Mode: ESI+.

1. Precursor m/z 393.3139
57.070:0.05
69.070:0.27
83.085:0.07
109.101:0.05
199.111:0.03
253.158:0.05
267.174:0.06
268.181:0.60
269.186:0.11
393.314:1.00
Tentatively Ergosta-4,6,8(14),22-tetraen-3-one, CC(C)C(C)C=CC(C)C1CCC2=C3C=CC4=CC(=O)CCC4(C)C3CCC21C (C28H40O, [M+H]+). Estimated probability 0.68. Retention 598 s.
Peak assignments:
  393.314: C28H41O+ (precursor)
  268.181: C19H24O+•
  267.174: C19H23O+
  253.158: C18H21O+
  199.111: C14H15O+
  109.101: C8H13+
  83.085: C6H11+
  69.070: C5H9+
  57.070: C4H9+
Possible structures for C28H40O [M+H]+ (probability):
  Ergosta-4,6,8(14),22-tetraen-3-one, CC(C)C(C)C=CC(C)C1CCC2=C3C=CC4=CC(=O)CCC4(C)C3CCC21C (68%)
  other (32%)

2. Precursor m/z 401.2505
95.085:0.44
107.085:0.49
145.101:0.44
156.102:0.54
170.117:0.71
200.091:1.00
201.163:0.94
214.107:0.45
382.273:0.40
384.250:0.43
Composition C24H34NO4+; not identified further. What was isolated is the M+1 isotope of that ion. Estimated probability 0.94. Retention 598 s.

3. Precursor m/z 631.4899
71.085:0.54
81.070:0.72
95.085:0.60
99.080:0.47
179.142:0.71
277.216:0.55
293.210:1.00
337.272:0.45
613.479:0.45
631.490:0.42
Ion formula probably C39H67O6+. Estimated probability 0.86. Retention 600 s.
Peak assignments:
  631.490: C39H67O6+ (precursor)
  613.479: C39H65O5+
  337.272: C21H37O3+
  293.210: C18H29O3+
  277.216: C18H29O2+
  179.142: C12H19O+
  99.080: C6H11O+
  95.085: C7H11+
  81.070: C6H9+
  71.085: C5H11+

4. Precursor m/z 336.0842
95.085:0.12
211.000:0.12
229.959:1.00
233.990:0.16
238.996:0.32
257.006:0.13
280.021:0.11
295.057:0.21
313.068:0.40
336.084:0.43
Mass differences fit C4H8 to 280.021. Fragments with one fitting formula: 95.085 C7H11+. Retention 600 s.

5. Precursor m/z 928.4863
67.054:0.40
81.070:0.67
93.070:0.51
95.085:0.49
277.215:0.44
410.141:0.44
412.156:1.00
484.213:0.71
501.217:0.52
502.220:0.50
Fragments with one fitting formula: 95.085 C7H11+, 93.070 C7H9+, 81.070 C6H9+, 67.054 C5H7+. Retention 600 s.

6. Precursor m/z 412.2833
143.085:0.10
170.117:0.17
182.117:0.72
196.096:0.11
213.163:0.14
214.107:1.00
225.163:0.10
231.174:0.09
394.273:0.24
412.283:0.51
Composition C26H38NO3+; not identified further. Likely class: Prenol lipids. Estimated probability 0.99. Retention 602 s.
Peak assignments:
  412.283: C26H38NO3+ (precursor)
  394.273: C26H36NO2+
  231.174: C16H23O+
  225.163: C17H21+
  213.163: C16H21+
  196.096: C10H14NO3+
  182.117: C10H16NO2+
  170.117: C9H16NO2+
  143.085: C11H11+

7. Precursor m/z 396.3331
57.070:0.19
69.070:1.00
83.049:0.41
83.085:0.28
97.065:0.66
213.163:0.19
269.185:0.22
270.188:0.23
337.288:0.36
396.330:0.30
Ion formula probably C28H43O+. What was isolated is the M+1 isotope of that ion. Estimated probability 0.56. Retention 603 s.

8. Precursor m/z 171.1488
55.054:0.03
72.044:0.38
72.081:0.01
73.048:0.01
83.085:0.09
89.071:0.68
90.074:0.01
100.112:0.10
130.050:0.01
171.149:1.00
Ion C9H19N2O+, likely [M+H]+ of C9H18N2O; structure open. Estimated probability 0.89. Retention 603 s.
Peak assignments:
  171.149: C9H19N2O+ (precursor)
  100.112: C6H14N+
  89.071: C3H9N2O+
  83.085: C6H11+
  72.044: C3H6NO+
  55.054: C4H7+
Possible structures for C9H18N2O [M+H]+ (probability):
  3-Cyclohexyl-1,1-dimethylurea, CN(C)C(=O)NC1CCCCC1 (28%)
  other (72%)

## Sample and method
Organism: Alternaria
Mass spectrometer: Q Exactive
Preparation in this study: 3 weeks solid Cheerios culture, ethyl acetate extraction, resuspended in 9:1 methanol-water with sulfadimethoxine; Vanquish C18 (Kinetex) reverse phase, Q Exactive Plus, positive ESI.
Sample: time: 3 weeks; extract: ethyl acetate; material: fungal culture extract; method: C18 reverse phase, positive ESI, Q Exactive
Data set: Chemical and Genetic Fungal Diversity
Keywords: LCMS, ALTERNARIA
